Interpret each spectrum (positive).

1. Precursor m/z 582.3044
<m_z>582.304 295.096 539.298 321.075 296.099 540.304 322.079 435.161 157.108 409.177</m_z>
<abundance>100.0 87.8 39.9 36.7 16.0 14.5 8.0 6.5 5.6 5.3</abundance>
<label>"precursor" "" "C28H39N6O5+ (loss of HNCO)" "C19H13O5+" "" "" "" "C23H23N4O5+" "C6H13N4O+" ""</label>
Identity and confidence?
Ion C29H40N7O6+, likely [M+H]+ of C29H39N7O6; structure open. (p = 0.80). Retention time: 3.8 min.
Structure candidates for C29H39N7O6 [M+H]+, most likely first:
  COc1cc(C2Oc3ccc(C=CC(=O)NCCCCNC(N)=O)cc3C2C(=O)NCCCCNC(=N)N)ccc1O (in silico) (17%)
  none of these (83%)

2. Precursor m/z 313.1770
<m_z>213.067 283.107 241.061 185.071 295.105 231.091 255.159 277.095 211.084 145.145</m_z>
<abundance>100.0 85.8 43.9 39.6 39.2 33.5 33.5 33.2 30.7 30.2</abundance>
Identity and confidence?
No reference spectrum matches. Formula: undetermined. Fragments with one fitting formula: 145.145 C6H17N4+. Retention time: 3.7 min.

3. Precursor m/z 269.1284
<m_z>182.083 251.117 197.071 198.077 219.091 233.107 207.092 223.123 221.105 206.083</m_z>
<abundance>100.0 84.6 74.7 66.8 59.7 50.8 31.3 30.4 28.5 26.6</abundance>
<label>"" "C16H15N2O+ (loss of H2O)" "C12H9N2O+ (loss of C4H8O)" "" "C15H11N2+ (loss of CH6O2)" "C16H13N2+ (loss of 2 H2O)" "C14H11N2+ (loss of C2H6O2)" "C15H15N2+ (loss of CH2O2)" "C15H13N2+ (loss of CH4O2)" ""</label>
Annotation?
Tentatively 5-(9H-pyrido[3,4-b]indol-1-yl)pent-2-ene-1,5-diol, OCC=CCC(O)c1nccc2c1[nH]c1ccccc12 or a related isomer (C16H16N2O2, [M+H]+). Likely class: Harmala alkaloids. (p = 0.50). Retention time: 3.6 min.
Structure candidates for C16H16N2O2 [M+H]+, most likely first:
  5-(9H-pyrido[3,4-b]indol-1-yl)pent-2-ene-1,5-diol, OCC=CCC(O)c1nccc2c1[nH]c1ccccc12 (40%)
  [(2R,5S)-5-(9H-pyrido[3,4-b]indol-1-yl)oxolan-2-yl]methanol, OCC1CCC(c2nccc3c2[nH]c2ccccc23)O1 (8%)
  C=C(CO)CC(O)c1nccc2c1[nH]c1ccccc12 (in silico) (4%)
  none of these (48%)

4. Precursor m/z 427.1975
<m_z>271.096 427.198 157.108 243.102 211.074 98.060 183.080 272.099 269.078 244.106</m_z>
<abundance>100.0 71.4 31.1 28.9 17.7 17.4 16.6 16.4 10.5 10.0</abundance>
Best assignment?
Tentative composition C21H31O9+. Another ion of the same compound would help confirm this. Much of the strong signal is not assigned to this ion. Retention time: 3.8 min.

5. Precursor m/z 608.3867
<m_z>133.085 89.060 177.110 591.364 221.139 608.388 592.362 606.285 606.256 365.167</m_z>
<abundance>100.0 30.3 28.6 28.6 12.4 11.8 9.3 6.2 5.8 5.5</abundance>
<label>"C6H13O3+ (*CCOCCOCCO)" "C4H9O2+ (*CCOCCO)" "" "" "C10H21O5+ (*CCOCCOCCOCCOCCO)" "precursor" "" "" "" ""</label>
What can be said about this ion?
Likely HO-PEG13-OH, OCCOCCOCCOCCOCCOCCOCCOCCOCCOCCOCCOCCOCCO (C26H54O14, [M+NH4]+). A better scan would help confirm this. (p = 0.80). Retention time: 3.9 min.
Structure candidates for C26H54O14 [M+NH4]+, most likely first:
  HO-PEG13-OH, OCCOCCOCCOCCOCCOCCOCCOCCOCCOCCOCCOCCOCCO (80%)
  none of these (20%)

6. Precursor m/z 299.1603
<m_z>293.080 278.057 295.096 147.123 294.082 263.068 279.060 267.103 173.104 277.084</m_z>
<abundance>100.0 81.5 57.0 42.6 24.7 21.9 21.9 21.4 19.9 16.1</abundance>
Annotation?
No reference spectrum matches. Formula: undetermined. Fragments with one fitting formula: 147.123 C5H15N4O+. Retention time: 3.4 min.

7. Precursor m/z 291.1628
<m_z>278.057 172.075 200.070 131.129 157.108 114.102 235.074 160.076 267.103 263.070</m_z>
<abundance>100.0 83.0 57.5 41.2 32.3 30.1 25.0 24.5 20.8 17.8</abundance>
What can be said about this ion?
Probably not a sample metabolite as such: calcium adduct ion, CaC16H27O2+. (p = 0.54). Retention time: 3.3 min.

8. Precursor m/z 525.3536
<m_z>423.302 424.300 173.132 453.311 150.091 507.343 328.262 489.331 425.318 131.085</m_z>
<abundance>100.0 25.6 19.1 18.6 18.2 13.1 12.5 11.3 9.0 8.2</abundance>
<label>"" "" "C13H17+" "C28H41N2O3+ (loss of H8O4)" "C9H12NO+" "C28H47N2O6+ (loss of H2O)" "C22H34NO+" "C28H45N2O5+ (loss of 2 H2O)" "" "C10H11+"</label>
Best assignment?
Ion C28H49N2O7+, likely [M+H]+ of C28H48N2O7; structure open. (p = 0.77). Retention time: 5.3 min.

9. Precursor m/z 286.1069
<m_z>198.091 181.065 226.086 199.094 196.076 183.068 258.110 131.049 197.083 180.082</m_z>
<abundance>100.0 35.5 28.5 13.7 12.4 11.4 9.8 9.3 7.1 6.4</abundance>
<label>"C13H12NO+ (loss of C3H4O3)" "C13H9O+" "C14H12NO2+ (loss of C2H4O2)" "" "C13H10NO+ (loss of C3H6O3)" "" "C15H16NO3+ (loss of CO)" "C9H7O+" "" ""</label>
Identity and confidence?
Ion C16H16NO4+, likely [M+H]+ of C16H15NO4; structure open. (p = 0.70). Retention time: 4.0 min.

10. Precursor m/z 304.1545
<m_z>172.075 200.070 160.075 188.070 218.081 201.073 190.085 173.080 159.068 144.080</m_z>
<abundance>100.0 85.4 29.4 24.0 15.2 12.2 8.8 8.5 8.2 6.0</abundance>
<label>"C11H10NO+" "C12H10NO2+" "C10H10NO+" "C11H10NO2+" "C12H12NO3+ (loss of C5H10O)" "" "C11H12NO2+" "" "" "C10H10N+"</label>
What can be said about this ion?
Ion C17H22NO4+, likely [M+H]+ of C17H21NO4; structure open. (p = 0.88). Retention time: 3.9 min.

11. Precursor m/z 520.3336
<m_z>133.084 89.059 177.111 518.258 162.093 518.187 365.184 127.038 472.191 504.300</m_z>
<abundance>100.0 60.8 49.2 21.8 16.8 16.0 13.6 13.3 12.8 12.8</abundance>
<label>"C6H13O3+ (*CCOCCOCCO)" "C4H9O2+ (*CCOCCO)" "C8H17O4+ (*CCOCCOCCOCCO)" "" "" "" "" "C6H7O3+" "" "C21H46NO12+ (loss of CH4)"</label>
Annotation?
Likely undecaethylene glycol, OCCOCCOCCOCCOCCOCCOCCOCCOCCOCCOCCO (C22H46O12, [M+NH4]+). Likely class: Organooxygen compounds. (p = 0.74). Retention time: 3.7 min.
Structure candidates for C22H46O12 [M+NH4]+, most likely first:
  undecaethylene glycol, OCCOCCOCCOCCOCCOCCOCCOCCOCCOCCOCCO (74%)
  CCOC(O)COCCOCCOCCOCCOCCOCCOCCOCCOCCO (4%)
  none of these (22%)

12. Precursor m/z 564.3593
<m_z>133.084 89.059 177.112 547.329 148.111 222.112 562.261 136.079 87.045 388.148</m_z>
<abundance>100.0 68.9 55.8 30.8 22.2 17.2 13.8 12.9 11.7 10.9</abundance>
<label>"" "C4H9O2+" "C8H17O4+" "C24H51O13+ (loss of NH3)" "" "C12H16NO3+" "" "" "" ""</label>
Which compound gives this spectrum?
The ion is C24H54NO13+. Likely class: Organooxygen compounds. (p = 1.00). Retention time: 3.8 min.

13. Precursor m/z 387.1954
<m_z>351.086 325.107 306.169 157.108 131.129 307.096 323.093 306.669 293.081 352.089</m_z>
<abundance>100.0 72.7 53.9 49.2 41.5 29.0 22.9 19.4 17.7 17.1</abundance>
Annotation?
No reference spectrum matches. Formula: undetermined. Fragments with one fitting formula: 131.129 C5H15N4+. Retention time: 3.3 min.

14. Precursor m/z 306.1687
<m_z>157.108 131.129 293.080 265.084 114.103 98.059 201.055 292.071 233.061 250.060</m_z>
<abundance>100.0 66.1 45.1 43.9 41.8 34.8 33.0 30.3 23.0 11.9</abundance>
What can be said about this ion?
The ion is C15H25NNaO4+. Another ion of the same compound would help confirm this. Much of the strong signal is not assigned to this ion. Retention time: 3.6 min.

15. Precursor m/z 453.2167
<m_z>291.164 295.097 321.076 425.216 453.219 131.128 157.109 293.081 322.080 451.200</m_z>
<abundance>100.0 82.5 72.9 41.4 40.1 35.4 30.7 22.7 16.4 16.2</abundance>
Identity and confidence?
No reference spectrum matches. Formula: undetermined. Mass differences fit C6H10O5 to 291.164. Fragments with one fitting formula: 131.128 C5H15N4+. Retention time: 3.2 min.

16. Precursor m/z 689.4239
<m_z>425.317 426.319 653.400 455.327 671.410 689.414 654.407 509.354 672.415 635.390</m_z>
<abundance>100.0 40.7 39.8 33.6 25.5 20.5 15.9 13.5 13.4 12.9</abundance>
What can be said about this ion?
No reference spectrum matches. Formula candidates: C44H54FN4O2+ 0.85. The first would be C44H53FN4O2 as [M+H]+. Assuming C44H54FN4O2+: peaks explained: 671.410 C44H52FN4O+, 653.400 C44H50FN4+. Mass differences fit H2O to 671.410, 2 H2O to 653.400. Retention time: 5.5 min.

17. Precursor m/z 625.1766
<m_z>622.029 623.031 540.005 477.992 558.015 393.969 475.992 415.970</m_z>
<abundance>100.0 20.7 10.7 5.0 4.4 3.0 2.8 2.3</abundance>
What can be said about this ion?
The ion is C28H33O16+. Much of the strong signal is not assigned to this ion. Retention time: 3.6 min.

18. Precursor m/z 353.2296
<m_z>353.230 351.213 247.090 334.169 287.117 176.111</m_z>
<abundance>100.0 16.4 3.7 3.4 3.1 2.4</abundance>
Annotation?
Tentative composition C18H34NaO5+. Retention time: 5.2 min.

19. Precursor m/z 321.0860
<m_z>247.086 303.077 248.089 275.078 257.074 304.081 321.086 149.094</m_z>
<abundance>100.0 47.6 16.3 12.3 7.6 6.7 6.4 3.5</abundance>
<label>"C16H11N2O+ (loss of C2H2O3)" "C18H11N2O3+ (loss of H2O)" "" "C17H11N2O2+ (loss of CH2O2)" "" "" "precursor" ""</label>
Annotation?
Ion C18H13N2O4+, likely [M+H]+ of C18H12N2O4; structure open. (p = 0.73). Retention time: 5.1 min.

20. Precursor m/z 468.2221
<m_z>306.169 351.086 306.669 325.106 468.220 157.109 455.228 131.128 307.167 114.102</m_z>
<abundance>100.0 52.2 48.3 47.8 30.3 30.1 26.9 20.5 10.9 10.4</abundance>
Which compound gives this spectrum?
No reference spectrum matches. Formula: undetermined. Mass differences fit C6H10O5 to 306.169. Fragments with one fitting formula: 131.128 C5H15N4+. Retention time: 3.3 min.

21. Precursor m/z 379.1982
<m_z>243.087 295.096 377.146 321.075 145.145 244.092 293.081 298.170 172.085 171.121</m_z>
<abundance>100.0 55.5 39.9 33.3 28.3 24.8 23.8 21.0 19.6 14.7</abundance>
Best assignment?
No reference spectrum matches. Formula: undetermined. Fragments with one fitting formula: 145.145 C6H17N4+. Retention time: 3.3 min.

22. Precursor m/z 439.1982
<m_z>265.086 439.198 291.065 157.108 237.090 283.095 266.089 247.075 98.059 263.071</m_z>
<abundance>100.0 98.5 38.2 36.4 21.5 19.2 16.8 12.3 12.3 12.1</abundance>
<label>"C17H13O3+" "precursor" "C18H11O4+" "C6H13N4O+" "C16H13O2+" "C17H15O4+" "" "C17H11O2+" "C5H8NO+" "C17H11O3+"</label>
What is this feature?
Tentatively NC(N)=NCCCCNC(=O)C1c2cc(C=CC(=O)O)ccc2OC1c1ccc(O)cc1 or a related isomer (C23H26N4O5, [M+H]+). (p = 0.51). Retention time: 4.0 min.
Structure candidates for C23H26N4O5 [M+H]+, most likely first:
  NC(N)=NCCCCNC(=O)C1c2cc(C=CC(=O)O)ccc2OC1c1ccc(O)cc1 (38%)
  NC(N)=NCCCCNC(=O)C=Cc1ccc2c(c1)C(C(=O)O)C(c1ccc(O)cc1)O2 (7%)
  N=C(N)NCCCCNC(=O)C1C(=Cc2ccc(O)cc2)C(=O)OC1c1ccc(O)cc1 (in silico) (3%)
  none of these (52%)

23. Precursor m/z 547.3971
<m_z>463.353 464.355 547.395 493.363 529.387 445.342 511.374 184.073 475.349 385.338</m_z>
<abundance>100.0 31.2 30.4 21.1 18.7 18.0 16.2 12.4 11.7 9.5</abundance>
<label>"C27H47N2O4+ (loss of CH8O4)" "" "precursor" "C28H49N2O5+ (loss of 3 H2O)" "C28H53N2O7+ (loss of H2O)" "C27H45N2O3+" "C28H51N2O6+ (loss of 2 H2O)" "" "" ""</label>
What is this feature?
Ion C28H55N2O8+, likely [M+H]+ of C28H54N2O8; structure open. (p = 0.90). Retention time: 5.1 min.

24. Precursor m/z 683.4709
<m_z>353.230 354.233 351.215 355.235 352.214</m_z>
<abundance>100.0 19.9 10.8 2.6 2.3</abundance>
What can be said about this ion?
Tentative composition C36H68NaO10+. (p = 0.52). Retention time: 5.2 min.

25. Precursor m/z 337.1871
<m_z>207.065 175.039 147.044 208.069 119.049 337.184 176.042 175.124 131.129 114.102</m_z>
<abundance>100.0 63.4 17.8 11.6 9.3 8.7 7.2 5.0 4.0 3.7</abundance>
<label>"C11H11O4+" "C10H7O3+" "C9H7O2+" "" "C8H7O+" "precursor" "" "" "" ""</label>
What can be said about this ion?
Tentatively Sinapoylagmatine, COc1cc(C=CC(=O)NCCCCN=C(N)N)cc(OC)c1O (C16H24N4O4, [M+H]+). Likely class: Cinnamic acids and derivatives. (p = 0.66). Retention time: 3.3 min.
Structure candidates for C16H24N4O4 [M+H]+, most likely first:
  Sinapoylagmatine, COc1cc(C=CC(=O)NCCCCN=C(N)N)cc(OC)c1O (66%)
  none of these (34%)

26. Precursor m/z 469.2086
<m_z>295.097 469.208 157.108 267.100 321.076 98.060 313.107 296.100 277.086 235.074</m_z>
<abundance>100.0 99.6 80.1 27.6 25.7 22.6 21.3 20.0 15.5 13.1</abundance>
<label>"C18H15O4+" "precursor" "C6H13N4O+" "C17H15O3+" "C19H13O5+" "C5H8NO+" "C18H17O5+" "" "C18H13O3+" "C16H11O2+"</label>
Annotation?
Ion C24H29N4O6+, likely [M+H]+ of C24H28N4O6; structure open. (p = 0.85). Retention time: 4.0 min.

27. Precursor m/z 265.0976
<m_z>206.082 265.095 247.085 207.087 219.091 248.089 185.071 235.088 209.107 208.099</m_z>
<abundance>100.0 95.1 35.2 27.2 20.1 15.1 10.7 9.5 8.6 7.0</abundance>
<label>"" "precursor" "C16H11N2O+ (loss of H2O)" "" "C15H11N2+ (loss of CH2O2)" "" "C11H9N2O+ (loss of C5H4O)" "" "C14H13N2+ (loss of C2O2)" ""</label>
Annotation?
Likely Perlolyrine, OCc1ccc(-c2nccc3c2[nH]c2ccccc23)o1 (C16H12N2O2, [M+H]+). (p = 0.74). Retention time: 3.9 min.
Structure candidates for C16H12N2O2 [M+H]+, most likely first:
  Perlolyrine, OCc1ccc(-c2nccc3c2[nH]c2ccccc23)o1 (74%)
  none of these (26%)

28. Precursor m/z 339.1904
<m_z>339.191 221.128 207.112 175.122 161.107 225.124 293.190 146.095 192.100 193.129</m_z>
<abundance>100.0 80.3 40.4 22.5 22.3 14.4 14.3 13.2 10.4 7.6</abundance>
<label>"precursor" "C12H17N2O2+" "C11H15N2O2+" "C11H15N2+" "C10H13N2+" "C11H17N2O3+" "" "C10H12N+" "C11H14NO2+" ""</label>
Which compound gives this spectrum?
Tentative composition C17H27N2O5+. Another ion of the same compound would help confirm this. (p = 0.66). Retention time: 3.9 min.

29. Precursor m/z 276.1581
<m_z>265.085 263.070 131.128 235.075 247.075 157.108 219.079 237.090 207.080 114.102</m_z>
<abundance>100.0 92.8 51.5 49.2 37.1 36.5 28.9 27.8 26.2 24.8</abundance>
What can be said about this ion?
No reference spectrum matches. Formula: undetermined. Fragments with one fitting formula: 131.128 C5H15N4+. Retention time: 3.5 min.

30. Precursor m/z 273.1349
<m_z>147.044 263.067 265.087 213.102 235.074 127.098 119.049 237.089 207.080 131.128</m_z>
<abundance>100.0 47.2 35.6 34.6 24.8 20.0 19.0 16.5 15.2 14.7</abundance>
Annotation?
Reads as metal adduct ion. (p = 0.51). Retention time: 3.4 min.

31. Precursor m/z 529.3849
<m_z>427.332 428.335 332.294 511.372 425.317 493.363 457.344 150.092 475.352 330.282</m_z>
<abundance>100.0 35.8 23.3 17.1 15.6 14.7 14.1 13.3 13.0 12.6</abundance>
<label>"C27H43N2O2+" "" "C22H38NO+" "C28H51N2O6+ (loss of H2O)" "" "C28H49N2O5+ (loss of 2 H2O)" "C28H45N2O3+ (loss of H8O4)" "C9H12NO+" "C28H47N2O4+ (loss of 3 H2O)" ""</label>
Best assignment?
Tentative composition C28H53N2O7+. (p = 0.69). Retention time: 5.5 min.

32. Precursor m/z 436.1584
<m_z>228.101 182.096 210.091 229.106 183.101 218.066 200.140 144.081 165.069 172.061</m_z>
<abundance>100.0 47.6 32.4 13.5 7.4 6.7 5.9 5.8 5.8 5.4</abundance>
<label>"C14H14NO2+" "C13H12N+" "C14H12NO+" "" "" "C8H12NO6+" "" "C10H10N+" "C13H9+" "C7H10NO4+"</label>
Annotation?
Tentative composition C21H26NO9+. (p = 0.76). Retention time: 4.1 min.

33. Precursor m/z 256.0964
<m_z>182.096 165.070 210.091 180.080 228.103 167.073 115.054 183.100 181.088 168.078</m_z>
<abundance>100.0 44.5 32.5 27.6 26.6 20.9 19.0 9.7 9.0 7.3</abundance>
<label>"C13H12N+ (loss of C2H2O3)" "C13H9+ (loss of C2H5NO3)" "C14H12NO+ (loss of CH2O2)" "C13H10N+ (loss of C2H4O3)" "C14H14NO2+ (loss of CO)" "" "C9H7+" "" "" ""</label>
What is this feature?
Tentatively O=Cc1ccc2n1C(Cc1ccccc1)C(=O)OC2 (C15H13NO3, [M+H]+). (p = 0.63). Retention time: 4.5 min.
Structure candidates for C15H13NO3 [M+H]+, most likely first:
  O=Cc1ccc2n1C(Cc1ccccc1)C(=O)OC2 (63%)
  O=C(O)Cc1cc2c([nH]1)C(=O)c1ccccc1CC2 (4%)
  none of these (33%)

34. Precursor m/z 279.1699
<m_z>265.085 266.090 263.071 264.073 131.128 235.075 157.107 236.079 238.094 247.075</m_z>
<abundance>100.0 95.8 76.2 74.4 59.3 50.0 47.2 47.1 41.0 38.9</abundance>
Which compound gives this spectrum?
The ion is C15H23N2O3+. A better scan would help confirm this. Much of the strong signal is not assigned to this ion. Retention time: 3.5 min.

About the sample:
Source given for the study: food metagenome
Mass spectrometer: maXis
Run details: food category: food_source_plant; extract: ethanol-water (19:1); method: C18 reverse phase UHPLC, ESI positive, Bruker maXis impact HD; material: Grain_mixture_only_brewing; setting: solid material, frozen
Study: GFOP - Food - Beverage - Data set 1
Accession: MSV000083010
